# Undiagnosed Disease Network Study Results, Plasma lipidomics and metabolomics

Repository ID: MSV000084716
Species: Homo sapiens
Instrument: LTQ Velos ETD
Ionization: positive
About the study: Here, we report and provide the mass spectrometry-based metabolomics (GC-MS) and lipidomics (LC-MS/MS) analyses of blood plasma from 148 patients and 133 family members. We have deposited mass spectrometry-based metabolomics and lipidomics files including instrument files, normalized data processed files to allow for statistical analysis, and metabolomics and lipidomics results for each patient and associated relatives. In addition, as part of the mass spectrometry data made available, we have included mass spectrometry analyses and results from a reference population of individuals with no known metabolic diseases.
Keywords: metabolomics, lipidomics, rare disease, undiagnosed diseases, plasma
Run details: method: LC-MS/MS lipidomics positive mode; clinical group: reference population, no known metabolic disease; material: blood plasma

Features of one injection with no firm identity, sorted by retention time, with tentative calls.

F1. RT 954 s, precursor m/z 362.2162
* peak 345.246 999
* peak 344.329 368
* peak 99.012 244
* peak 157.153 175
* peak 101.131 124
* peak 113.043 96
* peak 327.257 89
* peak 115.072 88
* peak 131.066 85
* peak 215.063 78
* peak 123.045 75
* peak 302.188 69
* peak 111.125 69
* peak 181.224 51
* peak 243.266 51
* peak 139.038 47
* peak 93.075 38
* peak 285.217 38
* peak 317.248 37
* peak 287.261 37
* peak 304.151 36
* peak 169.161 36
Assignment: Composition C17H32NO7+; not identified further. This scan alone may not settle the call.

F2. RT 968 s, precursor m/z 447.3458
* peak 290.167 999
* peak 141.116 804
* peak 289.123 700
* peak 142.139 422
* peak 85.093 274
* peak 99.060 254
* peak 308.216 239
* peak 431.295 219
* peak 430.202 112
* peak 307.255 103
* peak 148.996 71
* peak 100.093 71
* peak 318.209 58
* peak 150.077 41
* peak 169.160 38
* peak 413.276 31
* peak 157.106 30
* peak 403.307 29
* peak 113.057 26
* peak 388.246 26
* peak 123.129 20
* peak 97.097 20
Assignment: Best ion formula, uncertain: C28H47O4+. This scan alone may not settle the call. Much of the strong signal is not assigned to this ion.

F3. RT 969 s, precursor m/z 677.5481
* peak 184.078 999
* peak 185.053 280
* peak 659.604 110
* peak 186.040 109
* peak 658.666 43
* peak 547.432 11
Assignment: Reads as inorganic or metal-containing ion. This scan alone may not settle the call.

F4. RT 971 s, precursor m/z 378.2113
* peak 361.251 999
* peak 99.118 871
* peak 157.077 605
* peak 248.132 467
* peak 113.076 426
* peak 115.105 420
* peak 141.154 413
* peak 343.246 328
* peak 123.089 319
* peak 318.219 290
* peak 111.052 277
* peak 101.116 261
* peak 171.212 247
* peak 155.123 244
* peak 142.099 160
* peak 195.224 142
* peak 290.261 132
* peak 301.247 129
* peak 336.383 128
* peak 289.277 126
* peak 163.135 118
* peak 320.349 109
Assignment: Best ion formula, uncertain: C17H32NO8+. This scan alone may not settle the call.

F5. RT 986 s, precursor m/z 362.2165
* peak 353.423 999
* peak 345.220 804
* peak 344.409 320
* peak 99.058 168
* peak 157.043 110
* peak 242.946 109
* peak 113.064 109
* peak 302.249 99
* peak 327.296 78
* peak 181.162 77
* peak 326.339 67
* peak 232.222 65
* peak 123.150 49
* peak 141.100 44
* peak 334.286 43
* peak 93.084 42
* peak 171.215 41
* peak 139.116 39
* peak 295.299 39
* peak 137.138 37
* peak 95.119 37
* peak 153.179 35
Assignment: Composition C17H32NO7+; not identified further. This scan alone may not settle the call.

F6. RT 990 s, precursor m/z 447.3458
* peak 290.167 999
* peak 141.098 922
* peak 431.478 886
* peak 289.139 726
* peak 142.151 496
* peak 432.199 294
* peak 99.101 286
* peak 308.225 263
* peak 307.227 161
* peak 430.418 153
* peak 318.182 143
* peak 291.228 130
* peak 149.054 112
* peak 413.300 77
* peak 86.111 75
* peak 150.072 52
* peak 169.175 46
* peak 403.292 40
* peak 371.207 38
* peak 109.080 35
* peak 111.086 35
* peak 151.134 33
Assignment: Best ion formula, uncertain: C28H47O4+. This scan alone may not settle the call. Much of the strong signal is not assigned to this ion.

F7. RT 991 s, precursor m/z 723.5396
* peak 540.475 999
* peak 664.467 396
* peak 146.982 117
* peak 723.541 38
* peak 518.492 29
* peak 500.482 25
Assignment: Tentatively the lipid SM 34:2;O2 (C39H77N2O6P, [M+Na]+).
Fragment ions: m/z 146.982 C2H5NaO4P+ | m/z 664.467 C36H68NNaO6P+ | m/z 723.541 C39H77N2NaO6P+ precursor

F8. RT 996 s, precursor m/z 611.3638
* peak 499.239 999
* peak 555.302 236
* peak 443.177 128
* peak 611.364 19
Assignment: Best ion formula, uncertain: C40H52O3P+. Likely class: Benzene and substituted derivatives.
Fragment ions: m/z 443.177 C28H28O3P+ | m/z 499.239 C32H36O3P+ | m/z 555.302 C36H44O3P+ | m/z 611.364 C40H52O3P+ precursor
Ranked candidates for C40H51O3P [M+H]+: CC(C)(C)c1ccc(OP(Oc2ccc(-c3ccccc3)cc2)Oc2ccc(C(C)(C)C)cc2C(C)(C)C)c(C(C)(C)C)c1 (in silico), p=10% | none of these, p=90%

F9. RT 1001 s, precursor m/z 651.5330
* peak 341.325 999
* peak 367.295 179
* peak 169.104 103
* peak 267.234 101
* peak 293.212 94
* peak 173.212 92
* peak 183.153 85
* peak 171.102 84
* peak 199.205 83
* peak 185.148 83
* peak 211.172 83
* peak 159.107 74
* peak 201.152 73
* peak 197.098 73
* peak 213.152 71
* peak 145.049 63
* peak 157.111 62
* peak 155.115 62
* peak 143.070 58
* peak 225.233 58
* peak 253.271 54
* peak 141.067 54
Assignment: Composition C43H71O4+; not identified further. This scan alone may not settle the call.

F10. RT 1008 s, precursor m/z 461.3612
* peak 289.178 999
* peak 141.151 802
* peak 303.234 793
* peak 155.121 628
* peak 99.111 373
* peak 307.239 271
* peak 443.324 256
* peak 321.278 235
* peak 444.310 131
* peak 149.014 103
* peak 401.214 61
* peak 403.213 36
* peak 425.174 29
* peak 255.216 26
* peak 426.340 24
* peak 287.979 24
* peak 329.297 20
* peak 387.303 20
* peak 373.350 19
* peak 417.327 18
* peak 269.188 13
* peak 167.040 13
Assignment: Best ion formula, uncertain: C29H49O4+. Much of the strong signal is not assigned to this ion.

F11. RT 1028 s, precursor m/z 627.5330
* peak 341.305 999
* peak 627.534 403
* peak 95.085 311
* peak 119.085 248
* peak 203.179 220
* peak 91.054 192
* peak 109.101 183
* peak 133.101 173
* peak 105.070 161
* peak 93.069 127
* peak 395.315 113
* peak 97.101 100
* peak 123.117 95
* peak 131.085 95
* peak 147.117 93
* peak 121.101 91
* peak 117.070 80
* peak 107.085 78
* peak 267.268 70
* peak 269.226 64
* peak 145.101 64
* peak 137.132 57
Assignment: Best ion formula, uncertain: C41H71O4+.
Fragment ions: m/z 91.054 C7H7+ | m/z 93.069 C7H9+ | m/z 95.085 C7H11+ | m/z 97.101 C7H13+ | m/z 105.070 C8H9+ | m/z 107.085 C8H11+ | m/z 109.101 C8H13+ | m/z 117.070 C9H9+ | m/z 119.085 C9H11+ | m/z 121.101 C9H13+ | m/z 123.117 C9H15+ | m/z 131.085 C10H11+ | m/z 133.101 C10H13+ | m/z 137.132 C10H17+ | m/z 145.101 C11H13+ | m/z 147.117 C11H15+ | m/z 203.179 C15H23+ | m/z 267.268 C18H35O+ | m/z 269.226 C20H29+ | m/z 341.305 C21H41O3+ | m/z 395.315 C24H43O4+ | m/z 627.534 C41H71O4+ precursor

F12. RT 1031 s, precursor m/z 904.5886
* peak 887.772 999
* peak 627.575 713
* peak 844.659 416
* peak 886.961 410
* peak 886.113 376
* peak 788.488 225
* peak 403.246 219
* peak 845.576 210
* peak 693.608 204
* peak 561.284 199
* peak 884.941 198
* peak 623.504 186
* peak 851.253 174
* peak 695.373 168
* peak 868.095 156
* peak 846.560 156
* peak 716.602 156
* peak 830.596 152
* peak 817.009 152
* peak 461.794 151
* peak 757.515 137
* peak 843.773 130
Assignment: Best ion formula, uncertain: C47H87NO13P+.

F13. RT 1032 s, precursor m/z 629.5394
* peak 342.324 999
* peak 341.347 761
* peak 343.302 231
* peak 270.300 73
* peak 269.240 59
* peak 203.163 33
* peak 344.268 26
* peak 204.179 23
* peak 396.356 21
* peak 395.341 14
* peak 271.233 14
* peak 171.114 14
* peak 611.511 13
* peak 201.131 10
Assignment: Best ion formula, uncertain: C41H71O4+. What was isolated is the M+2 isotope of that ion.

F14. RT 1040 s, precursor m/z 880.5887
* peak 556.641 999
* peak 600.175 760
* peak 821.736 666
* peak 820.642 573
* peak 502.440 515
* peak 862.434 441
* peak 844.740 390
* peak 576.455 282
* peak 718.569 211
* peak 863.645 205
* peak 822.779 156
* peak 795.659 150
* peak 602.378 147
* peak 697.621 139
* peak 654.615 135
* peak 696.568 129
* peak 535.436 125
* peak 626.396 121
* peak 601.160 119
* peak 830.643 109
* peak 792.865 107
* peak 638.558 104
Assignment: Best ion formula, uncertain: C45H87NO13P+.

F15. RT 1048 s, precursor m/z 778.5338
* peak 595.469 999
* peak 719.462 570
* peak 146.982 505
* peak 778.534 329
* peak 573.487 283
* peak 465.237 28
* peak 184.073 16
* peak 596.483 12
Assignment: Best ion formula, uncertain: C42H78NNaO8P+. Likely class: Glycerophospholipids.
Fragment ions: m/z 146.982 C2H5NaO4P+ | m/z 573.487 C37H65O4+ | m/z 719.462 C39H69NaO8P+ | m/z 778.534 C42H78NNaO8P+ precursor

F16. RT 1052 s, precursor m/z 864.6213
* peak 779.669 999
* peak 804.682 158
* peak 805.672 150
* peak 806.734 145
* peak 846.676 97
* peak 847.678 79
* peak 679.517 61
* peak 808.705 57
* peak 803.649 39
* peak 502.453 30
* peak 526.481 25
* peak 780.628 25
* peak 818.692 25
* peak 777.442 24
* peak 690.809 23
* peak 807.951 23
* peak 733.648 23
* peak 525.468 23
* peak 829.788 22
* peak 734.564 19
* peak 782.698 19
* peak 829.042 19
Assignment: Best ion formula, uncertain: C46H90NO11S+. This scan alone may not settle the call. Much of the strong signal is not assigned to this ion.

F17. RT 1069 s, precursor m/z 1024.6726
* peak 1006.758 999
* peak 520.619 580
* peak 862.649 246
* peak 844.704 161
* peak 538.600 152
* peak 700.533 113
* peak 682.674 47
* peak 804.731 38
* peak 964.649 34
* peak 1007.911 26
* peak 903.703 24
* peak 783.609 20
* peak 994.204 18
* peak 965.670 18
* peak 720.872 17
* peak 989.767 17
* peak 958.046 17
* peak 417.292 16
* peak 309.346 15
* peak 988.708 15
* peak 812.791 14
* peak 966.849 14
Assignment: Best ion formula, uncertain: C52H98NO18+. This scan alone may not settle the call. Much of the strong signal is not assigned to this ion.

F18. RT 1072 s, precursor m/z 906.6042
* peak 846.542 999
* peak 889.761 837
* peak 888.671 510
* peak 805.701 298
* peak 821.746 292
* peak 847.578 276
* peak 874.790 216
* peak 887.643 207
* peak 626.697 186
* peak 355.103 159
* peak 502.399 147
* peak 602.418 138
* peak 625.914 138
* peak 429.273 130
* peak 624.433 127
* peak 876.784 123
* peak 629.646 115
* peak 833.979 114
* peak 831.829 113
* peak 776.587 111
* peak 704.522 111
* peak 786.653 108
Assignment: Best ion formula, uncertain: C47H89NO13P+.

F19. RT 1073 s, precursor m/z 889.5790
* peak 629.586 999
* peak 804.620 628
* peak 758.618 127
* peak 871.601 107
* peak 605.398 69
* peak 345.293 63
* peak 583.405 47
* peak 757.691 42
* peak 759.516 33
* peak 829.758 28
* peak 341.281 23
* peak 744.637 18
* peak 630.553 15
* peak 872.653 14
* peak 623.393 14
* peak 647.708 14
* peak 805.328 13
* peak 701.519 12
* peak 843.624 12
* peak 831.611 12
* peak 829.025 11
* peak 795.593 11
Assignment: Likely the lipid PI 38:3 (C47H85O13P, [M+H]+). This scan alone may not settle the call.
Fragment ions: m/z 629.586 C42H77O3+

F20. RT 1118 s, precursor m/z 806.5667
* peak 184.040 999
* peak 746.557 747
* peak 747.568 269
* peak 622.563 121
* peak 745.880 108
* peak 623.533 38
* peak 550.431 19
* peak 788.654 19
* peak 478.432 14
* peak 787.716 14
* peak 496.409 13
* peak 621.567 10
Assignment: Best ion formula, uncertain: C46H81NO8P+. This scan alone may not settle the call.

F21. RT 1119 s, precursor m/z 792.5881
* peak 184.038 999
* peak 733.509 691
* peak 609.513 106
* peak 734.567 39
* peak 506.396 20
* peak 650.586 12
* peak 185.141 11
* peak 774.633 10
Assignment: Best ion formula, uncertain: C46H83NO7P+.

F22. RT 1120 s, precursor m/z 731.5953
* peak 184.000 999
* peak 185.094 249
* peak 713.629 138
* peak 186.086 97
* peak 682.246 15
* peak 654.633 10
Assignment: Tentatively the lipid SM 36:2;O2 (C41H81N2O6P, [M+H]+). What was isolated is the M+2 isotope of that ion.
